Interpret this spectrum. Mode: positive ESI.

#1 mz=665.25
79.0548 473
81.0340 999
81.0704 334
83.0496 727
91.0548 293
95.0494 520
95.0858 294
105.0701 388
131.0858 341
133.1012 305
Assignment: Low-mass fragments fit 133.1012 C10H13+, 131.0858 C10H11+, 105.0701 C8H9+, 95.0858 C7H11+, 91.0548 C7H7+, 81.0704 C6H9+, 79.0548 C6H7+. Commonly read as 91.0548 (benzyl or tropylium), though other structures fit. Formula: undetermined. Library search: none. Elutes at 180 s.

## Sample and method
Organism: Homo sapiens
Mass spectrometer: Q Exactive
Method: Q Exactive
Material: feces
Project: AMG SeedGrant
Repository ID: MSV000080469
